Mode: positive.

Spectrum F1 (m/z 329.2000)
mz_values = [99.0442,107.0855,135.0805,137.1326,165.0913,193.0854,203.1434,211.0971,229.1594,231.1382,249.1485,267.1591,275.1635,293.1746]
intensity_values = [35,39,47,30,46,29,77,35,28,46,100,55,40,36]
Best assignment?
By mass alone: 165.0913 C10H13O2+, 137.1326 C10H17+, 135.0805 C9H11O+, 107.0855 C8H11+, 99.0442 C5H7O2+. RT 5.2 min.

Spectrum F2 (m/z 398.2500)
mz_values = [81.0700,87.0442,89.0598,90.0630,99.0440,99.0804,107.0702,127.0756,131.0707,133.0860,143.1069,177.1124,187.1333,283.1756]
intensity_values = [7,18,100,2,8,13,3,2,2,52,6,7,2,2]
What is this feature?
By mass alone: 143.1069 C8H15O2+, 133.0860 C6H13O3+, 99.0804 C6H11O+, 99.0440 C5H7O2+, 89.0598 C4H9O2+, 87.0442 C4H7O2+, 81.0700 C6H9+. RT 6.0 min.

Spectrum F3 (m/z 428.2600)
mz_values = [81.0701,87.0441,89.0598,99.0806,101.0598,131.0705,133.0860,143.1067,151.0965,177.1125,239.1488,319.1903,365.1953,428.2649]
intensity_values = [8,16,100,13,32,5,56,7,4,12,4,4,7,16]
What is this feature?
By mass alone: 143.1067 C8H15O2+, 133.0860 C6H13O3+, 131.0705 C6H11O3+, 101.0598 C5H9O2+, 99.0806 C6H11O+, 89.0598 C4H9O2+, 87.0441 C4H7O2+, 81.0701 C6H9+. RT 6.0 min.

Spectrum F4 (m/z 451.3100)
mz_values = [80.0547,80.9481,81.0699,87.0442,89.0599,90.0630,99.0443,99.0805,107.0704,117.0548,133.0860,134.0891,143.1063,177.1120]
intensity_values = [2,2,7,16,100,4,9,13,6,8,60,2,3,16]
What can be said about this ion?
By mass alone: 133.0860 C6H13O3+, 117.0548 C5H9O3+, 107.0704 C4H11O3+, 99.0805 C6H11O+, 99.0443 C5H7O2+, 89.0599 C4H9O2+, 87.0442 C4H7O2+, 81.0699 C6H9+. Tentative formulas, best first: C23H47O6S+ (score 0.09, explains 82%). RT 6.1 min.

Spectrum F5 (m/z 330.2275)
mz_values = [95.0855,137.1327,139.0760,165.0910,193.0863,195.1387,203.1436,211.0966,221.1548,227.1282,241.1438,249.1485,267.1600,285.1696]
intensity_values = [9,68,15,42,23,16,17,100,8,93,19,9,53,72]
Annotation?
Ion C17H32NO5+, likely [M+NH4]+ of C17H28O5; structure open. (p = 0.77). RT 6.1 min.
Peaks:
285.1696: C15H25O5+ (C2H7N lost)
267.1600: C15H23O4+ (C2H9NO lost)
249.1485: C15H21O3+ (C2H11NO2 lost)
241.1438: C13H21O4+ (C4H11NO lost)
227.1282: C12H19O4+
203.1436: C14H19O+
195.1387: C12H19O2+
165.0910: C10H13O2+
139.0760: C8H11O2+
137.1327: C10H17+
95.0855: C7H11+

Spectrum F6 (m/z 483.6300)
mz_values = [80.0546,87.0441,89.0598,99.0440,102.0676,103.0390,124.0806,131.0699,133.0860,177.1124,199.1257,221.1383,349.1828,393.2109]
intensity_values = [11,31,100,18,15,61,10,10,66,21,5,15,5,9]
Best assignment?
By mass alone: 133.0860 C6H13O3+, 103.0390 C4H7O3+, 99.0440 C5H7O2+, 89.0598 C4H9O2+, 87.0441 C4H7O2+. RT 6.2 min.

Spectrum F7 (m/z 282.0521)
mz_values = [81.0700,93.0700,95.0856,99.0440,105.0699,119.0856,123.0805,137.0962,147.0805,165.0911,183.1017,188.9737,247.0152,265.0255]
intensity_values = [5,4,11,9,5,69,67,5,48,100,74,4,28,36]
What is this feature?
Mass differences fit NH3 to 265.0255, H2O + NH3 to 247.0152. By mass alone: 123.0805 C8H11O+, 119.0856 C9H11+, 105.0699 C8H9+, 99.0440 C5H7O2+, 95.0856 C7H11+. RT 6.3 min.

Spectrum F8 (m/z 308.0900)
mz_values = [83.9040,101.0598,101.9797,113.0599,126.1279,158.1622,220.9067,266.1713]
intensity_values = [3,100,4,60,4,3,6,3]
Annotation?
By mass alone: 113.0599 C6H9O2+, 101.0598 C5H9O2+. RT 6.4 min.

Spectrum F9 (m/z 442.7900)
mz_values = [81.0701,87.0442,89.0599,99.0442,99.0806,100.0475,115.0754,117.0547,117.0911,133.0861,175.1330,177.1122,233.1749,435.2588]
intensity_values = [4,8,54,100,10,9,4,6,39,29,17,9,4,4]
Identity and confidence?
By mass alone: 133.0861 C6H13O3+, 117.0911 C6H13O2+, 117.0547 C5H9O3+, 99.0806 C6H11O+, 99.0442 C5H7O2+, 89.0599 C4H9O2+, 87.0442 C4H7O2+. RT 7.1 min.

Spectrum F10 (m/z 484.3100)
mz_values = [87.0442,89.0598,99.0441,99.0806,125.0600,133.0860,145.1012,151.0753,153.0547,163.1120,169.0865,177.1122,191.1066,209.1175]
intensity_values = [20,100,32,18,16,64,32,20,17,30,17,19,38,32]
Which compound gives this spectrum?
Ion C22H46NO10+, likely [M+NH4]+ of C22H42O10; structure open. (p = 0.80). RT 7.3 min.
Peaks:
209.1175: C12H17O3+
191.1066: C12H15O2+
177.1122: C8H17O4+
169.0865: C9H13O3+
163.1120: C11H15O+
153.0547: C8H9O3+
151.0753: C9H11O2+
145.1012: C11H13+
133.0860: C6H13O3+
125.0600: C7H9O2+
99.0806: C6H11O+
99.0441: C5H7O2+
89.0598: C4H9O2+
87.0442: C4H7O2+

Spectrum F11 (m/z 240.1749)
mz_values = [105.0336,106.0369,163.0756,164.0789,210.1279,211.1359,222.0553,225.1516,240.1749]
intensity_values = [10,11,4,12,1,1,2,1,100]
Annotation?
Best ion formula, uncertain: C17H22N+. This ion alone may not settle the call. RT 7.4 min.

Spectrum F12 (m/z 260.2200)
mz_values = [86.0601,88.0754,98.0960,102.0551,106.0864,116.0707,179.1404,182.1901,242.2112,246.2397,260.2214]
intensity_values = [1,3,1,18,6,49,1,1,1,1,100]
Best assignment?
By mass alone: 88.0754 C4H10NO+. RT 7.6 min.

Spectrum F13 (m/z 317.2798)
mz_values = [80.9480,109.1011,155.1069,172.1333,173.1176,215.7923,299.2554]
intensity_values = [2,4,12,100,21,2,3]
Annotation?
Tentative formulas, best first: C17H37N2O3+ (score 0.82, explains 81%). The first would be C17H36N2O3 as [M+H]+. Under C17H37N2O3+: fragment formulas: 173.1176 C9H17O3+, 172.1333 C9H18NO2+, 155.1069 C9H15O2+. RT 8.0 min.

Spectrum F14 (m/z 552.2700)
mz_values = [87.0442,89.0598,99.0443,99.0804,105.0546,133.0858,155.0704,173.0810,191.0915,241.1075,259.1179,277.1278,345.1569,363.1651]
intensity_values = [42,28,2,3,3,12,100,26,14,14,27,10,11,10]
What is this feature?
By mass alone: 173.0810 C8H13O4+, 155.0704 C8H11O3+, 133.0858 C6H13O3+, 89.0598 C4H9O2+, 87.0442 C4H7O2+. RT 8.1 min.

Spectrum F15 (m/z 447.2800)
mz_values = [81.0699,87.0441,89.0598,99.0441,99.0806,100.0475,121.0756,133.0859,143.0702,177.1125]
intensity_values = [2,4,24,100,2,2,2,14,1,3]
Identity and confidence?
By mass alone: 133.0859 C6H13O3+, 99.0441 C5H7O2+, 89.0598 C4H9O2+. Tentative formulas, best first: C20H39N4O7+ (score 0.08, explains 95%). RT 8.5 min.

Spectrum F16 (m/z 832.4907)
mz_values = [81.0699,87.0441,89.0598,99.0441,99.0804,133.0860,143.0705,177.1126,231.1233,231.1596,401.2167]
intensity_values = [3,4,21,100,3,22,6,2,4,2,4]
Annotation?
Ion C38H74NO18+, likely [M+NH4]+ of C38H70O18; structure open. (p = 0.74). RT 8.5 min.
Peaks:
231.1233: C11H19O5+
143.0705: C7H11O3+
133.0860: C6H13O3+
99.0441: C5H7O2+
89.0598: C4H9O2+
87.0441: C4H7O2+

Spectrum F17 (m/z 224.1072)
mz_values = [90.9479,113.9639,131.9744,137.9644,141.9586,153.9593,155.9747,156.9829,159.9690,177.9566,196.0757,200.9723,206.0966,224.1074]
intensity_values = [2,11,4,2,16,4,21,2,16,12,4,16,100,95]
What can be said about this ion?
Best ion formula, uncertain: C15H14NO+. The call may need more than this one scan. (p = 0.84). RT 8.7 min.
Peaks:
224.1074: precursor
206.0966: C15H12N+ (H2O lost)
196.0757: C13H10NO+ (C2H4 lost)

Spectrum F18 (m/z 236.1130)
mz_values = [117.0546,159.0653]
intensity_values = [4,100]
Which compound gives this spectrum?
[M+NH4]+ of C9H14O6; probably triacetin, CC(=O)OCC(COC(C)=O)OC(C)=O or a near isomer. (p = 0.88). RT 8.8 min.
Peaks:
159.0653: C7H11O4+ (C2H7NO2 lost)
Chance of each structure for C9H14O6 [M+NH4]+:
0.45 triacetin, CC(=O)OCC(COC(C)=O)OC(C)=O
0.55 none of these

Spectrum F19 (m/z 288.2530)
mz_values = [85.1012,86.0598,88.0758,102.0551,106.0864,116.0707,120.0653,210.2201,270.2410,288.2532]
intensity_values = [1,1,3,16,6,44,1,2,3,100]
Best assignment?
Tentatively 2-(dodecylamino)-3-hydroxybutanoic acid, CCCCCCCCCCCCNC(C(=O)O)C(C)O or a related isomer (C16H33NO3, [M+H]+). (p = 0.59). RT 9.0 min.
Peaks:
288.2532: precursor
116.0707: C5H10NO2+
106.0864: C4H12NO2+
102.0551: C4H8NO2+
88.0758: C4H10NO+
Chance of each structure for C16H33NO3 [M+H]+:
0.59 2-(dodecylamino)-3-hydroxybutanoic acid, CCCCCCCCCCCCNC(C(=O)O)C(C)O
0.41 none of these

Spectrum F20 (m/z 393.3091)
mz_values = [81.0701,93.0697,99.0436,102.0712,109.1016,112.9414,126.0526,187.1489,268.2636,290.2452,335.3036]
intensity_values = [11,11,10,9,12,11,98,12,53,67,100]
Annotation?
By mass alone: 109.1016 C8H13+, 93.0697 C7H9+, 81.0701 C6H9+. RT 9.6 min.

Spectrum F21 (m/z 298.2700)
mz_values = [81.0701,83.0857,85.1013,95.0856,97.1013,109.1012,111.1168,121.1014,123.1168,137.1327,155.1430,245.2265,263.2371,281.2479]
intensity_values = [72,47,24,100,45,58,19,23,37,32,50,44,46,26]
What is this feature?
By mass alone: 97.1013 C7H13+, 95.0856 C7H11+, 85.1013 C6H13+, 83.0857 C6H11+, 81.0701 C6H9+. RT 10.5 min.

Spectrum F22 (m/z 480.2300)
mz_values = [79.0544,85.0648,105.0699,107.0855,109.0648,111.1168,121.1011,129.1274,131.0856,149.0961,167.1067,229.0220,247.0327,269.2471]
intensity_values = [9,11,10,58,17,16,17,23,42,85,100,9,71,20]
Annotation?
By mass alone: 149.0961 C10H13O+, 131.0856 C10H11+, 129.1274 C8H17O+, 121.1011 C9H13+, 111.1168 C8H15+, 109.0648 C7H9O+, 107.0855 C8H11+, 105.0699 C8H9+, 85.0648 C5H9O+, 79.0544 C6H7+. RT 11.2 min.

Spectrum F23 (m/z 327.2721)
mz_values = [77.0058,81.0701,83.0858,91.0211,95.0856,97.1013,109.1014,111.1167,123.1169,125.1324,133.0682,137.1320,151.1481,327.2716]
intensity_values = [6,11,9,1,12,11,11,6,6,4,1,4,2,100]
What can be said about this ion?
Best ion formula, uncertain: C20H39OS+. (p = 0.59). RT 11.5 min.
Peaks:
327.2716: precursor
151.1481: C11H19+
137.1320: C10H17+
133.0682: C6H13OS+
125.1324: C9H17+
123.1169: C9H15+
111.1167: C8H15+
109.1014: C8H13+
97.1013: C7H13+
95.0856: C7H11+
91.0211: C3H7OS+
83.0858: C6H11+
81.0701: C6H9+
77.0058: C2H5OS+

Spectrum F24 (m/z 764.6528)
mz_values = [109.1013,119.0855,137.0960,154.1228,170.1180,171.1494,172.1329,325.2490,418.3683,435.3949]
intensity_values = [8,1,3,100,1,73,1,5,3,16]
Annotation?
By mass alone: 171.1494 C9H19N2O+, 154.1228 C9H16NO+, 109.1013 C8H13+. RT 11.5 min.

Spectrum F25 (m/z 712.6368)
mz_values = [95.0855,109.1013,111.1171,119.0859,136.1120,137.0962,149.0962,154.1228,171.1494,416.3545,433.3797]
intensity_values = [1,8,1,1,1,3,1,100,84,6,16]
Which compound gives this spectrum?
By mass alone: 171.1494 C9H19N2O+, 154.1228 C9H16NO+, 109.1013 C8H13+. Tentative formulas, best first: C45H82N3O3+ (score 0.09, explains 93%). RT 11.6 min.

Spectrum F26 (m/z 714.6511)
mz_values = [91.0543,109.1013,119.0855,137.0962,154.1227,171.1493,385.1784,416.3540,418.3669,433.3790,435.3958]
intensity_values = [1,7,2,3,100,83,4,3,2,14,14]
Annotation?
By mass alone: 171.1493 C9H19N2O+, 154.1227 C9H16NO+, 109.1013 C8H13+. Tentative formulas, best first: C45H84N3O3+ (score 0.25, explains 100%). RT 12.7 min.

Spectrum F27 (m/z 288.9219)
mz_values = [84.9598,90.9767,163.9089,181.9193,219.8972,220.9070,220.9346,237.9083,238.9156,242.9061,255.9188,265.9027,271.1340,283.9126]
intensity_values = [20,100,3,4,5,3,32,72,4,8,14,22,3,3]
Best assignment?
Likely inorganic or metal-containing ion. (p = 0.80). RT 13.8 min.

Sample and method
Source given for the study: environmental samples
Instrument: Q Exactive
Material: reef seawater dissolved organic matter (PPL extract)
Extract: solid-phase extraction (PPL)
Setting: coral reef, Moorea
Data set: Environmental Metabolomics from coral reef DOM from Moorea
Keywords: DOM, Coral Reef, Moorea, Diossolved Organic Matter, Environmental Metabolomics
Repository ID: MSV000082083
